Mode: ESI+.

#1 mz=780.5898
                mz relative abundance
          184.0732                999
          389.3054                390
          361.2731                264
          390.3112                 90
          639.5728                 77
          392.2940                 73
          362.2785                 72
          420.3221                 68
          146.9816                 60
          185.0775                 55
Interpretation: Best ion formula, uncertain: C45H83NO7P+. Class: Glycerophospholipids. (p = 0.89). Elutes at 10.1 min.
Assigned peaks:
  m/z 639.5728 C43H75O3+
  m/z 389.3054 C25H41O3+
  m/z 361.2731 C23H37O3+

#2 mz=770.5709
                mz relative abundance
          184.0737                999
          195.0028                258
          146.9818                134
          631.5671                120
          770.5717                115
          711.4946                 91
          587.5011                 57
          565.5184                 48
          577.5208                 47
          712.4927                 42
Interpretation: Likely formula C43H80NO8P ([M+H]+, ion C43H81NO8P+). (p = 0.79). Elutes at 10.4 min.
Assigned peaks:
  m/z 770.5717 C43H81NO8P+ precursor
  m/z 712.4927 C39H71NO8P+
  m/z 711.4946 C40H72O8P+
  m/z 631.5671 C41H75O4+
  m/z 587.5011 C38H67O4+
  m/z 565.5184 C36H69O4+

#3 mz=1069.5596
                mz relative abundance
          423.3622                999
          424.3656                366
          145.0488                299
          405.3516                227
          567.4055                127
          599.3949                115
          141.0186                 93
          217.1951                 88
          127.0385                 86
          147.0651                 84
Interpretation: Likely Soyasaponin bg, CC1=C(O)C(=O)CC(OC2CC(C)(C)CC3C4=CCC5C6(C)CCC(OC7OC(C(=O)O)C(O)C(O)C7OC7OC(CO)C(O)C(O)C7OC7OC(C)C(O)C(O)C7O)C(C)(CO)C6CCC5(C)C4(C)CCC23C)O1 or a close isomer (C54H84O21, [M+H]+). (p = 0.72). Elutes at 6.1 min.
Possible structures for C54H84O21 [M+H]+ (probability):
  0.72 Soyasaponin bg, CC1=C(O)C(=O)CC(OC2CC(C)(C)CC3C4=CCC5C6(C)CCC(OC7OC(C(=O)O)C(O)C(O)C7OC7OC(CO)C(O)C(O)C7OC7OC(C)C(O)C(O)C7O)C(C)(CO)C6CCC5(C)C4(C)CCC23C)O1
  0.28 other
Assigned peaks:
  m/z 423.3622 C30H47O+
  m/z 405.3516 C30H45+
  m/z 217.1951 C16H25+
  m/z 147.0651 C6H11O4+
  m/z 145.0488 C6H9O4+
  m/z 141.0186 C6H5O4+
  m/z 127.0385 C6H7O3+

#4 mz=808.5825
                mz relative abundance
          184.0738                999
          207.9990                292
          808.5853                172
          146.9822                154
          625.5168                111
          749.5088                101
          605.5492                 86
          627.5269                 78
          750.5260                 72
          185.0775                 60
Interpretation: Best ion formula, uncertain: C44H84NNaO8P+. Class: Glycerophospholipids. (p = 0.66). Elutes at 9.6 min.
Assigned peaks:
  m/z 808.5853 C44H84NNaO8P+ precursor
  m/z 749.5088 C41H75NaO8P+
  m/z 146.9822 C2H5NaO4P+

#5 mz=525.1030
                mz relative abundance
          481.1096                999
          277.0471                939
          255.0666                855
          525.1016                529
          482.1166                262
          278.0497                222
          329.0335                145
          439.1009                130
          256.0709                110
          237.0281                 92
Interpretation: Likely Malonyldaidzin, O=C(O)CC(=O)OCC1OC(Oc2ccc3c(=O)c(-c4ccc(O)cc4)coc3c2)C(O)C(O)C1O or a close isomer (C24H22O12, [M+Na]+). (p = 0.83). Elutes at 3.9 min.
Possible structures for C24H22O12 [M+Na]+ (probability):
  0.43 Malonyldaidzin, O=C(O)CC(=O)OCC1OC(Oc2ccc3c(=O)c(-c4ccc(O)cc4)coc3c2)C(O)C(O)C1O
  0.07 O=C(O)CC(=O)OCC1OC(Oc2cc(O)c3c(=O)c(-c4ccccc4)coc3c2)C(O)C(O)C1O
  0.50 other
Assigned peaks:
  m/z 525.1016 C24H22NaO12+ precursor
  m/z 481.1096 C23H22NaO10+

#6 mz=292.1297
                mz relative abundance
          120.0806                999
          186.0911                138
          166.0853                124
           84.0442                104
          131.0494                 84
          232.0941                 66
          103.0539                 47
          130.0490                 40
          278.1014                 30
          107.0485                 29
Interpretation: Composition C14H18N3O4+; not identified further. Class: Carboxylic acids and derivatives. A better scan would help confirm this. (p = 0.97). Elutes at 1.5 min.
Possible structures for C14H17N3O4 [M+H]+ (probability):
  0.30 NC(CO)C(=O)NC(Cc1c[nH]c2ccccc12)C(=O)O
  0.03 Trp-Ser, NC(Cc1c[nH]c2ccccc12)C(=O)NC(CO)C(=O)O
  0.67 other
Assigned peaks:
  m/z 186.0911 C12H12NO+
  m/z 166.0853 C9H12NO2+
  m/z 131.0494 C9H7O+
  m/z 120.0806 C8H10N+
  m/z 103.0539 C8H7+
  m/z 84.0442 C4H6NO+

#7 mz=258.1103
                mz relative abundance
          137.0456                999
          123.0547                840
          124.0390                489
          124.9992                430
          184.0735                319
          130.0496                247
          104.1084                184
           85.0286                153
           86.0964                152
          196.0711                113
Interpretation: Composition C8H21NO6P+; not identified further. Elutes at 0.3 min.

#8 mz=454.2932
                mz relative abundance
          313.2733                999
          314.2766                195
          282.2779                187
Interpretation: Probably LPE 16:0, C21H44NO7P, as [M+H]+. (p = 0.83). Elutes at 7.0 min.
Assigned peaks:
  m/z 313.2733 C19H37O3+
  m/z 282.2779 C18H36NO+

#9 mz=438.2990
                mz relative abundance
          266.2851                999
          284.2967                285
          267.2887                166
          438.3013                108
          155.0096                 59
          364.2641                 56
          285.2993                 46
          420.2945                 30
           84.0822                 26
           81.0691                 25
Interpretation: Composition C21H45NO6P+; not identified further. A better scan would help confirm this. (p = 0.92). Elutes at 7.2 min.
Assigned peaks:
  m/z 438.3013 C21H45NO6P+ precursor
  m/z 266.2851 C18H36N+
  m/z 155.0096 C3H8O5P+

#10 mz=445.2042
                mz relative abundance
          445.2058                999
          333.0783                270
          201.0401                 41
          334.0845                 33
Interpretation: Tentatively 1-Octen-3-yl primeveroside, C=CC(CCCCC)OC1OC(COC2OCC(O)C(O)C2O)C(O)C(O)C1O or a related isomer (C19H34O10, [M+Na]+). Class: Fatty Acyls. (p = 0.62). Elutes at 4.3 min.
Possible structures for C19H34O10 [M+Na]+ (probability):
  0.33 1-Octen-3-yl primeveroside, C=CC(CCCCC)OC1OC(COC2OCC(O)C(O)C2O)C(O)C(O)C1O
  0.67 other
Assigned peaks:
  m/z 445.2058 C19H34NaO10+ precursor
  m/z 333.0783 C11H18NaO10+
  m/z 201.0401 C8H9O6+

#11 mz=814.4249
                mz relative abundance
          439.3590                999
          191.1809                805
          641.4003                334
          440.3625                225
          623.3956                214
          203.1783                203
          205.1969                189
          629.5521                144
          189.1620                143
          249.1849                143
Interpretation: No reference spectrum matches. No formula scored well. Elutes at 5.5 min.

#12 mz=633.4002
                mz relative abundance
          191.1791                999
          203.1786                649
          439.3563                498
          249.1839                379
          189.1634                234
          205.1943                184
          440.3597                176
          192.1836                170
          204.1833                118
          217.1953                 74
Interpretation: Likely Calenduloside E, CC1(C)CCC2(C(=O)O)CCC3(C)C(=CCC4C5(C)CCC(OC6OC(C(=O)O)C(O)C(O)C6O)C(C)(C)C5CCC43C)C2C1 or a close isomer (C36H56O9, [M+H]+). Class: Prenol lipids. (p = 0.79). Elutes at 5.5 min.
Possible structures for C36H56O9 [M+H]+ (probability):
  0.79 Calenduloside E, CC1(C)CCC2(C(=O)O)CCC3(C)C(=CCC4C5(C)CCC(OC6OC(C(=O)O)C(O)C(O)C6O)C(C)(C)C5CCC43C)C2C1
  0.04 CC1CCC2(C(=O)O)CCC3(C)C(=CCC4C5(C)CCC(OC(=O)C(O)C(O)C(O)C(O)C=O)C(C)(C)C5CCC43C)C2C1C
  0.17 other
Assigned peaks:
  m/z 439.3563 C30H47O2+
  m/z 249.1839 C16H25O2+
  m/z 217.1953 C16H25+
  m/z 205.1943 C15H25+
  m/z 203.1786 C15H23+
  m/z 191.1791 C14H23+
  m/z 189.1634 C14H21+

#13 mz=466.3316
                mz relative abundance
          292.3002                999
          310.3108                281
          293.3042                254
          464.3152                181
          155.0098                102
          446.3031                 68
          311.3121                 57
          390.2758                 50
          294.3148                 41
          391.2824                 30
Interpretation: Probably LPE O-18:1, C23H48NO6P, as [M+H]+. (p = 0.89). Elutes at 7.3 min.
Assigned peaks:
  m/z 390.2758 C20H41NO4P+
  m/z 310.3108 C20H40NO+
  m/z 294.3148 C20H40N+
  m/z 292.3002 C20H38N+
  m/z 155.0098 C3H8O5P+

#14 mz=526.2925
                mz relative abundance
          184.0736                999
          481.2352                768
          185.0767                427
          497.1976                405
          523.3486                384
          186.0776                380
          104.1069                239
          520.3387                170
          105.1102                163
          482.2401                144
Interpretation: Composition C27H45NO7P+; not identified further. A better scan would help confirm this. Elutes at 6.8 min.

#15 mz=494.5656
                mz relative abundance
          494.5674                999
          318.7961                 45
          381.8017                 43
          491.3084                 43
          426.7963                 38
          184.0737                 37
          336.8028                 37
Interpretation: Reads as inorganic or metal-containing ion. (p = 0.80). Elutes at 10.9 min.

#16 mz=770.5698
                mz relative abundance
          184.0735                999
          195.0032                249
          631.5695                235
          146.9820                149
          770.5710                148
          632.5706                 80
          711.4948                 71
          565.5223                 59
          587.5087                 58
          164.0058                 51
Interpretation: Likely formula C43H80NO8P ([M+H]+, ion C43H81NO8P+). (p = 0.75). Elutes at 9.6 min.
Assigned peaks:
  m/z 770.5710 C43H81NO8P+ precursor
  m/z 711.4948 C40H72O8P+

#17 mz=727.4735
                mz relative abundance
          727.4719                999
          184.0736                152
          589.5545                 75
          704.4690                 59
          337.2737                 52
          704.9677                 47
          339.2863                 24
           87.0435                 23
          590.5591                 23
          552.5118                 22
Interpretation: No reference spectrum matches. No formula scored well. By mass alone: 87.0435 C4H7O2+. Elutes at 10.1 min.

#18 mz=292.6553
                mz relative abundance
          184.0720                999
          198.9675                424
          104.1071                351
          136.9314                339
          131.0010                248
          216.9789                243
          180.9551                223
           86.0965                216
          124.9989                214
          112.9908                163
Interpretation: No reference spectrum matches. No formula scored well. By mass alone: 86.0965 C5H12N+. Elutes at 7.1 min.

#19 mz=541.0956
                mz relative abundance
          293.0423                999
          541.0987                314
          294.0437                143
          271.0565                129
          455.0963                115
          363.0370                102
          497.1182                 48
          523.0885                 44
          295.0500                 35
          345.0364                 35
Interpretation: Likely Malonylgenistin, O=C(O)CC(=O)OCC1OC(Oc2cc(O)c3c(=O)c(-c4ccc(O)cc4)coc3c2)C(O)C(O)C1O or a close isomer (C24H22O13, [M+Na]+). (p = 0.74). Elutes at 4.2 min.
Possible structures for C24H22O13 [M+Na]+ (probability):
  0.23 Malonylgenistin, O=C(O)CC(=O)OCC1OC(Oc2cc(O)c3c(=O)c(-c4ccc(O)cc4)coc3c2)C(O)C(O)C1O
  0.16 O=C(O)CC(=O)OCC1OC(Oc2cc(O)c3c(=O)cc(-c4ccc(O)cc4)oc3c2)C(O)C(O)C1O
  0.61 other
Assigned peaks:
  m/z 541.0987 C24H22NaO13+ precursor
  m/z 271.0565 C13H12NaO5+

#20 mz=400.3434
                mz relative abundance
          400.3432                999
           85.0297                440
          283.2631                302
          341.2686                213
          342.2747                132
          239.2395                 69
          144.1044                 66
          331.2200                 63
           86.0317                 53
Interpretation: Composition C23H46NO4+; not identified further. A better scan would help confirm this. Elutes at 7.4 min.

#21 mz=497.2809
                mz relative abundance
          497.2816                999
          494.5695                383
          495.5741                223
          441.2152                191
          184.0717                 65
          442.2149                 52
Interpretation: Composition C28H43NaO4P+; not identified further. This ion alone may not settle the call. Elutes at 8.3 min.

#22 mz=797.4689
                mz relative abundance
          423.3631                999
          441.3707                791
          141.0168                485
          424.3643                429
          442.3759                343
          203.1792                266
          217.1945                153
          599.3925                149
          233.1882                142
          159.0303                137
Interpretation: Tentatively Soyasaponin III, CC1(C)CC(O)C2(C)CCC3(C)C(=CCC4C5(C)CCC(OC6OC(C(=O)O)C(O)C(O)C6OC6OC(CO)C(O)C(O)C6O)C(C)(CO)C5CCC43C)C2C1 or a related isomer (C42H68O14, [M+H]+). Class: Prenol lipids. (p = 0.67). Elutes at 5.9 min.
Possible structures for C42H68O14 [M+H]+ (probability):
  0.67 Soyasaponin III, CC1(C)CC(O)C2(C)CCC3(C)C(=CCC4C5(C)CCC(OC6OC(C(=O)O)C(O)C(O)C6OC6OC(CO)C(O)C(O)C6O)C(C)(CO)C5CCC43C)C2C1
  0.07 CC1(C)CC2C3=CCC4C5(C)CCC(OC6OC(C(=O)O)C(O)C(O)C6OC6OC(CO)C(O)C(O)C6O)C(C)(CO)C5CCC4(C)C3(C)CCC2(C)CC1O
  0.26 other
Assigned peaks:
  m/z 599.3925 C36H55O7+
  m/z 441.3707 C30H49O2+
  m/z 423.3631 C30H47O+
  m/z 233.1882 C16H25O+
  m/z 217.1945 C16H25+
  m/z 203.1792 C15H23+
  m/z 141.0168 C6H5O4+

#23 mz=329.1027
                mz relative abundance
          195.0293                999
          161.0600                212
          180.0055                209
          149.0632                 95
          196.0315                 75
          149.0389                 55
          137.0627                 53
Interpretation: Tentatively Betagarin, COc1ccccc1C1CC(=O)c2c(cc3c(c2OC)OCO3)O1 (C18H16O6, [M+H]+). (p = 0.59). Elutes at 6.2 min.
Possible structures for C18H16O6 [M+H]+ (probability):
  0.59 Betagarin, COc1ccccc1C1CC(=O)c2c(cc3c(c2OC)OCO3)O1
  0.41 other
Assigned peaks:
  m/z 195.0293 C9H7O5+
  m/z 161.0600 C10H9O2+

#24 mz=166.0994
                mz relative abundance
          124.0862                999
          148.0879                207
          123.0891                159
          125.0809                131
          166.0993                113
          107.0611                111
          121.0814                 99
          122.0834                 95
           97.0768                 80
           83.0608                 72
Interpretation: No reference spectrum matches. No formula scored well. Mass differences fit H2O to 148.0879. By mass alone: 97.0768 C5H9N2+, 83.0608 C4H7N2+. Elutes at 13.1 min.

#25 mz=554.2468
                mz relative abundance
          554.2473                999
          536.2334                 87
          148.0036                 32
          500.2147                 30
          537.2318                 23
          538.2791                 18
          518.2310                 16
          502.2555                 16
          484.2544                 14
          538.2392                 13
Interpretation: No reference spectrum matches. No formula scored well. Mass differences fit H2O to 536.2334, 3 H2O to 500.2147. Elutes at 4.9 min.

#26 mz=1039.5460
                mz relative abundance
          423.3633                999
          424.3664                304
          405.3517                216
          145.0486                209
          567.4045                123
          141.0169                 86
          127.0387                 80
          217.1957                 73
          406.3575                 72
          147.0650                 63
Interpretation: Likely 3-Rha(1-2)Ara(1-2)GluA-22-DDMP Soyasaponenol B (NMR), CC1=C(O)C(=O)CC(OC2CC(C)(C)CC3C4=CCC5C6(C)CCC(OC7OC(C(=O)O)C(O)C(O)C7OC7OCC(O)C(O)C7OC7OC(C)C(O)C(O)C7O)C(C)(CO)C6CCC5(C)C4(C)CCC23C)O1 or a close isomer (C53H82O20, [M+H]+). (p = 0.80). Elutes at 6.2 min.
Possible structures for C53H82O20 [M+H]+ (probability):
  0.80 3-Rha(1-2)Ara(1-2)GluA-22-DDMP Soyasaponenol B (NMR), CC1=C(O)C(=O)CC(OC2CC(C)(C)CC3C4=CCC5C6(C)CCC(OC7OC(C(=O)O)C(O)C(O)C7OC7OCC(O)C(O)C7OC7OC(C)C(O)C(O)C7O)C(C)(CO)C6CCC5(C)C4(C)CCC23C)O1
  0.20 other
Assigned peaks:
  m/z 423.3633 C30H47O+
  m/z 405.3517 C30H45+
  m/z 217.1957 C16H25+
  m/z 147.0650 C6H11O4+
  m/z 145.0486 C6H9O4+
  m/z 141.0169 C6H5O4+
  m/z 127.0387 C6H7O3+

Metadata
Source given for the study: food metagenome
Instrument: maXis
Preparation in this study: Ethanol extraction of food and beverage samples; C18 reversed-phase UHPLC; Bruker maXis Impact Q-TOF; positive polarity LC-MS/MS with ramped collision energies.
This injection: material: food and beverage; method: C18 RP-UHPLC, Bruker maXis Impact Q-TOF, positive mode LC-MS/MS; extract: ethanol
Dataset: Global Foodomics dataset 3500
Accession: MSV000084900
